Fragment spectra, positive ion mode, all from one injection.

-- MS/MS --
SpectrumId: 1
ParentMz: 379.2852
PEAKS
109.1021:4 <C8H13+>; 121.1027:4 <C9H13+>; 123.0441:4 <C7H7O2+>; 137.0587:5; 149.0965:4 <C10H13O+>;
165.0913:4 <C10H13O2+>; 167.0246:5; 177.1291:4 <C12H17O+>; 179.1068:4; 189.0068:4;
190.0086:4; 191.0042:4; 191.0671:5; 193.0857:5; 195.0988:6 <C9H16NaO3+ (loss of C12H24O)>;
209.0808:10 <C9H14NaO4+ (loss of C12H26)>; 223.0915:4; 237.1098:5 <C11H18NaO4+ (loss of C10H22)>; 263.1239:4; 263.1629:4 <C14H24NaO3+ (loss of C7H16O)>;
279.1176:4; 293.1683:4; 319.1533:4; 322.2133:5; 339.2225:7;
340.2261:4; 377.1503:4; 379.2857:100 <C21H40NaO4+ precursor>
-> Likely the lipid MG 18:1 (C21H40O4, [M+Na]+). This ion alone may not settle the call. tR 480 s.

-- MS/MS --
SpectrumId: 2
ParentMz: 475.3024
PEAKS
109.1040:4; 123.0441:11; 123.0834:5; 137.0571:4; 137.0992:5;
139.0742:4; 149.1311:6 <C11H17+>; 171.1016:4; 181.0831:7; 197.0806:9;
209.0773:4; 211.0957:5; 251.0496:84; 252.0539:16; 253.0589:5;
253.1084:5; 267.1203:6; 307.1128:100 <C16H20O4P+ (loss of C12H24)>; 308.1169:20; 337.2112:7;
363.1765:75 <C20H28O4P+ (loss of C8H16)>; 364.1794:23; 408.2112:4; 419.2453:5; 473.3084:4;
473.3669:4
-> Likely formula C28H43O4P ([M+H]+, ion C28H44O4P+). Class: Organic phosphoric acids and derivatives. tR 490 s.
Structure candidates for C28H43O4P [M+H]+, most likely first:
  bis(2,4-ditert-butylphenyl) hydrogen phosphate, CC(C)(C)c1ccc(OP(=O)(O)Oc2ccc(C(C)(C)C)cc2C(C)(C)C)c(C(C)(C)C)c1, p=0.30
  bis(2,6-ditert-butylphenyl) hydrogen phosphate, CC(C)(C)c1cccc(C(C)(C)C)c1OP(=O)(O)Oc1c(C(C)(C)C)cccc1C(C)(C)C, p=0.07
  CC(C)(C)CC(C)(C)c1ccc(OP(=O)(O)Oc2ccc(C(C)(C)CC(C)(C)C)cc2)cc1, p=0.04
  bis(3,5-ditert-butylphenyl) hydrogen phosphate, CC(C)(C)c1cc(OP(=O)(O)Oc2cc(C(C)(C)C)cc(C(C)(C)C)c2)cc(C(C)(C)C)c1, p=0.03
  other, p=0.56

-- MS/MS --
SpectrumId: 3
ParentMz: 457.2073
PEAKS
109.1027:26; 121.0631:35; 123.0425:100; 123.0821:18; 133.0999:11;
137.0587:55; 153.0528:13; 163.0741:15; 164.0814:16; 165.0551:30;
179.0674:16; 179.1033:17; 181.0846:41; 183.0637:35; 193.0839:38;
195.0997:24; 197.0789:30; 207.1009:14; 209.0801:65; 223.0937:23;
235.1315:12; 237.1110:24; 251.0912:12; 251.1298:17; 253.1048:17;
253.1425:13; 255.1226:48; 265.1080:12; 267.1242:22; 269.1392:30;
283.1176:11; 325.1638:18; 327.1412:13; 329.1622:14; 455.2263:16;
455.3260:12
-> Tentative formulas, best first: C20H34NaO10+, score 0.13. Mass differences fit C5H8O4 to 325.1638, C12H20O10 to 133.0999. Low-mass fragments fit 109.1027 C8H13+. tR 498 s.

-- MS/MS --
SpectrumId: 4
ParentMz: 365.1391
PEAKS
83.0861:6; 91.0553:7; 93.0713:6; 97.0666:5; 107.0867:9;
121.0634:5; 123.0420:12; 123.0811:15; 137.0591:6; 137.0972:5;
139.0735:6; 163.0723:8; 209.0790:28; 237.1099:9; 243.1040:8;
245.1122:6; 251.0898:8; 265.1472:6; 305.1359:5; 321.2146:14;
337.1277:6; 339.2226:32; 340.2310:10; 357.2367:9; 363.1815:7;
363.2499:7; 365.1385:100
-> Low-mass fragments fit 107.0867 C8H11+, 93.0713 C7H9+, 83.0861 C6H11+. tR 507 s.

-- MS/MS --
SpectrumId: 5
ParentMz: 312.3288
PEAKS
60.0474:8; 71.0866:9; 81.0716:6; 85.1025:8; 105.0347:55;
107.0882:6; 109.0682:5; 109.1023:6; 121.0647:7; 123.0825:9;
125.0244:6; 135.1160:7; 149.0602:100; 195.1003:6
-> Low-mass fragments fit 109.1023 C8H13+, 85.1025 C6H13+, 81.0716 C6H9+, 71.0866 C5H11+. tR 509 s.

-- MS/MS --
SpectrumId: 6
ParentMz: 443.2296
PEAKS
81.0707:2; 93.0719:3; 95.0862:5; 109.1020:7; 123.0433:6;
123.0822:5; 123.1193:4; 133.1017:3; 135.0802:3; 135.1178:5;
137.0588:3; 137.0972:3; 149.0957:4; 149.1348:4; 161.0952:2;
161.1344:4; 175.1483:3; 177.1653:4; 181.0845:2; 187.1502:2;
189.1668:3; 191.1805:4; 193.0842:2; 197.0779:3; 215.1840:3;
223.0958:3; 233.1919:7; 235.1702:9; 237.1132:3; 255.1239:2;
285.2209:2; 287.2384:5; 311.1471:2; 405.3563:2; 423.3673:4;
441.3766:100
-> Tentative composition C22H35O9+. The call may need more than this one scan. Much of the strong signal is not assigned to this ion. tR 529 s.

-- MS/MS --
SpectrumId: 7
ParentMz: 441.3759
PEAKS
83.0868:3 <C6H11+>; 95.0868:4 <C7H11+>; 107.0862:4 <C8H11+>; 109.1032:4 <C8H13+>; 121.0623:4;
121.1009:6 <C9H13+>; 123.0430:9 <C7H7O2+>; 123.0807:4 <C8H11O+>; 123.1174:5 <C9H15+>; 133.1006:4 <C10H13+>;
135.1190:6 <C10H15+>; 137.0603:3 <C8H9O2+>; 137.1325:4 <C10H17+>; 149.0959:10 <C10H13O+>; 149.1314:6 <C11H17+>;
163.1145:3; 175.1495:7 <C13H19+>; 177.1640:5 <C13H21+>; 181.0839:4; 183.0659:5;
187.1470:3 <C14H19+>; 189.1657:7 <C14H21+>; 191.1406:3; 191.1784:5 <C14H23+>; 193.0849:3;
197.0801:3; 209.0797:3; 233.1910:6 <C16H25O+>; 235.1323:3; 235.1718:8 <C15H23O2+>;
237.1097:6; 251.1252:3; 255.1219:5; 287.2385:11 <C20H31O+ (loss of C10H18O)>; 439.2032:3;
441.3749:100 <C30H49O2+ precursor>
-> Tentatively 11-oxo-alpha-amyrin, CC1CCC2(C)CCC3(C)C(=CC(=O)C4C5(C)CCC(O)C(C)(C)C5CCC43C)C2C1C (C30H48O2, [M+H]+). Class: Prenol lipids. tR 530 s.
Structure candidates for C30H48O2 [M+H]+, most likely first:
  11-oxo-alpha-amyrin, CC1CCC2(C)CCC3(C)C(=CC(=O)C4C5(C)CCC(O)C(C)(C)C5CCC43C)C2C1C, p=0.54
  11-oxo-beta-amyrin, CC1(C)CCC2(C)CCC3(C)C(=CC(=O)C4C5(C)CCC(O)C(C)(C)C5CCC43C)C2C1, p=0.20
  other, p=0.26

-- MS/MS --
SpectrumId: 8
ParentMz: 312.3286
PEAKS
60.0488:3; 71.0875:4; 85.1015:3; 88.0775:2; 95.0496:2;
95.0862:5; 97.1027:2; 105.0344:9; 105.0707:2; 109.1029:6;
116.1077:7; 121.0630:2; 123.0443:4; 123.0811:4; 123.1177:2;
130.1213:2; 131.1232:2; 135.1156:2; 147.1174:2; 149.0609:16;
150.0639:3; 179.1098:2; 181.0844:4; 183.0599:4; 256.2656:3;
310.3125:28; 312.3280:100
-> Likely formula C20H41NO ([M+H]+, ion C20H42NO+). tR 535 s.

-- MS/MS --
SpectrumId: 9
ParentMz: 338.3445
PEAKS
69.0714:48 <C5H9+>; 71.0868:22 <C5H11+>; 79.0553:29 <C6H7+>; 81.0713:35 <C6H9+>; 83.0502:14 <C5H7O+>;
83.0864:100 <C6H11+>; 85.1014:17 <C6H13+>; 86.0606:22 <C4H8NO+>; 86.0984:13 <C5H12N+>; 93.0707:39 <C7H9+>;
95.0861:52 <C7H11+>; 97.0653:56 <C6H9O+>; 97.1025:92 <C7H13+>; 100.0769:46 <C5H10NO+>; 107.0862:53 <C8H11+>;
109.1021:37 <C8H13+>; 111.0810:59 <C7H11O+>; 111.1174:24 <C8H15+>; 114.0924:61 <C6H12NO+>; 121.1022:60 <C9H13+>;
123.1176:22 <C9H15+>; 125.0973:40 <C8H13O+>; 128.1073:30 <C7H14NO+>; 135.1180:77 <C10H15+>; 139.1121:21 <C9H15O+ (loss of C13H29N)>;
142.1239:17 <C8H16NO+ (loss of C14H28)>; 149.1328:66 <C11H17+ (loss of C11H27NO)>; 153.1278:16 <C10H17O+ (loss of C12H27N)>; 156.1394:20 <C9H18NO+ (loss of C13H26)>; 163.1493:33 <C12H19+ (loss of C10H25NO)>;
177.1655:18 <C13H21+ (loss of C9H23NO)>; 191.1796:14; 296.3350:18 <C20H42N+ (loss of C2H2O)>; 303.3061:33 <C22H39+ (loss of H2O + NH3)>; 321.3181:25 <C22H41O+ (loss of NH3)>;
338.3448:54 <C22H44NO+ precursor>
-> A weak lead: FA 22:1 amide, C22H43NO, [M+H]+. tR 551 s.

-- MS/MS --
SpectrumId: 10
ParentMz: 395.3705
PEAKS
81.0719:22 <C6H9+>; 91.0557:19 <C7H7+>; 93.0713:9 <C7H9+>; 95.0860:36 <C7H11+>; 97.1023:11 <C7H13+>;
105.0709:24 <C8H9+>; 107.0864:29 <C8H11+>; 109.1026:26 <C8H13+>; 111.1183:8 <C8H15+>; 117.0696:24 <C9H9+>;
119.0859:9 <C9H11+>; 121.1018:15 <C9H13+>; 123.0433:8; 123.1178:19 <C9H15+>; 129.0731:9;
131.0853:22 <C10H11+>; 133.1022:48 <C10H13+>; 135.1172:14 <C10H15+>; 143.0855:10 <C11H11+>; 145.1020:100 <C11H13+>;
146.1072:15; 147.1177:46 <C11H15+>; 149.1325:19 <C11H17+>; 157.1014:15 <C12H13+>; 159.1178:80 <C12H15+>;
161.1341:19 <C12H17+>; 171.1183:9 <C13H15+>; 173.1342:34 <C13H17+>; 185.1339:23 <C14H17+>; 193.0837:11;
199.1487:18 <C15H19+ (loss of C14H28)>; 209.0797:9; 213.1650:12 <C16H21+ (loss of C13H26)>; 227.1786:9 <C17H23+ (loss of C12H24)>; 393.1883:8;
395.3699:52 <C29H47+ precursor>
-> Likely formula C29H50O2 ([M+H-2H2O]+, ion C29H47+). Class: Steroids and steroid derivatives. tR 551 s.

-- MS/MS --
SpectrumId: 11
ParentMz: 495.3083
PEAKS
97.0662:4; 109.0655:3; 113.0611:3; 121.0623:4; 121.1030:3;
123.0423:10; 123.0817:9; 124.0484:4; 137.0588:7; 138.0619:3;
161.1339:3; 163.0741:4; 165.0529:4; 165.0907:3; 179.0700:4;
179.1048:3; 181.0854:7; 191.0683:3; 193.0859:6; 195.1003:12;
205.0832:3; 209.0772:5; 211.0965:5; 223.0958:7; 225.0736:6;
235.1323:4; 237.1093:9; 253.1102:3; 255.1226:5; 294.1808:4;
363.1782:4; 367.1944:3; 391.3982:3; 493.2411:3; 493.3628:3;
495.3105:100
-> Tentative formulas, best first: C26H43N2O7+, score 0.14. Low-mass fragments fit 121.1030 C9H13+. tR 552 s.

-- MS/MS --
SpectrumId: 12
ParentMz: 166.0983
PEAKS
83.0619:13 <C4H7N2+ (loss of C4H5NO)>; 105.0708:15; 124.0881:100 <C6H10N3+ (loss of C2H2O)>; 125.0894:6
-> Tentative composition C8H12N3O+. tR 553 s.

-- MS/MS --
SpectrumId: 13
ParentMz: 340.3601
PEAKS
60.0460:7 <C2H6NO+>; 69.0701:12 <C5H9+>; 71.0871:18 <C5H11+>; 81.0701:8 <C6H9+>; 83.0861:10 <C6H11+>;
85.1013:10 <C6H13+>; 86.0626:6; 91.0540:7; 93.0705:17 <C7H9+>; 95.0868:18 <C7H11+>;
97.0656:11 <C6H9O+>; 97.1015:13 <C7H13+>; 105.0344:50; 107.0854:13 <C8H11+>; 109.1028:10 <C8H13+>;
111.0800:8 <C7H11O+>; 111.1168:7 <C8H15+>; 114.0932:12 <C6H12NO+>; 121.0633:9; 121.1028:8 <C9H13+>;
123.0424:7; 125.0950:12 <C8H13O+>; 128.1080:6 <C7H14NO+>; 135.1177:11 <C10H15+>; 137.0961:7;
149.1319:8 <C11H17+ (loss of C11H29NO)>; 163.0766:24; 177.1634:7 <C13H21+ (loss of C9H25NO)>; 181.0854:7; 183.0621:7;
209.0804:19; 284.2960:77 <C18H38NO+ (loss of C4H8)>; 285.3002:17; 338.1130:7; 338.3450:30;
340.3601:100 <C22H46NO+ precursor>
-> Likely formula C22H45NO ([M+H]+, ion C22H46NO+). A better scan would help confirm this. tR 559 s.
Structure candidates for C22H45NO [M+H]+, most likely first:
  N-butyloctadecanamide, CCCCCCCCCCCCCCCCCC(=O)NCCCC, p=0.36
  other, p=0.64

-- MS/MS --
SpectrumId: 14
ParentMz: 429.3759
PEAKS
95.0864:10 <C7H11+>; 97.1020:4 <C7H13+>; 107.0855:4 <C8H11+>; 109.1029:6 <C8H13+>; 121.1033:6 <C9H13+>;
123.0427:6 <C7H7O2+>; 123.0811:7 <C8H11O+>; 123.1165:4 <C9H15+>; 133.1012:4 <C10H13+>; 135.1185:9 <C10H15+>;
145.1012:9 <C11H13+>; 147.1173:7 <C11H15+>; 149.0962:4 <C10H13O+>; 157.1017:10 <C12H13+>; 159.1176:8 <C12H15+>;
161.0968:5 <C11H13O+>; 161.1327:4 <C12H17+>; 163.1134:5 <C11H15O+>; 171.1203:4; 173.1342:6 <C13H17+>;
175.1125:12 <C12H15O+>; 177.1277:7 <C12H17O+>; 185.1345:5 <C14H17+>; 197.1335:4 <C15H17+>; 201.1648:4 <C15H21+>;
211.1505:5 <C16H19+>; 215.1441:5 <C15H19O+>; 229.1577:5 <C16H21O+>; 253.1956:5; 271.2074:4 <C19H27O+ (loss of C10H22O)>;
331.2962:4; 393.3535:9 <C29H45+ (loss of 2 H2O)>; 394.3596:5; 411.3645:22 <C29H47O+ (loss of H2O)>; 412.3666:8;
429.3750:100 <C29H49O2+ precursor>
-> [M+H]+ of C29H48O2; a weak lead is CCC(CCC(C)C1CCC2C3C(=O)C=C4CC(O)CCC4(C)C3CCC12C)C(C)C or something close to it. Class: Steroids and steroid derivatives. tR 559 s.
Structure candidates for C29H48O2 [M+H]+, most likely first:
  CCC(CCC(C)C1CCC2C3C(=O)C=C4CC(O)CCC4(C)C3CCC12C)C(C)C, p=0.35
  CCC(CCC(C)C1CCC2C3C(C=O)=C4CC(O)CCC4(C)C3CCC12C)C(C)C, p=0.07
  Stigmastane-3,6-dione, CCC(CCC(C)C1CCC2C3CC(=O)C4CC(=O)CCC4(C)C3CCC12C)C(C)C, p=0.05
  other, p=0.53

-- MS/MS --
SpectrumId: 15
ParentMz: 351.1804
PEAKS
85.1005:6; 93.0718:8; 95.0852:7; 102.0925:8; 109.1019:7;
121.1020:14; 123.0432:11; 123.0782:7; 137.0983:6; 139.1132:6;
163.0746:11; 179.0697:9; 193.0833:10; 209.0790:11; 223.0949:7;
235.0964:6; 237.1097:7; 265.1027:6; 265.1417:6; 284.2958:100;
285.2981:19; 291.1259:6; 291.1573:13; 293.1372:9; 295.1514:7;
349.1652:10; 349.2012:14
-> Tentative composition C17H28NaO6+. A better scan would help confirm this. Much of the strong signal is not assigned to this ion. tR 568 s.

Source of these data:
Source: Homo sapiens
MS platform: maXis
Method: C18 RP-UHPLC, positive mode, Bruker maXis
Clinical group: preterm infant
Material: infant stool
Data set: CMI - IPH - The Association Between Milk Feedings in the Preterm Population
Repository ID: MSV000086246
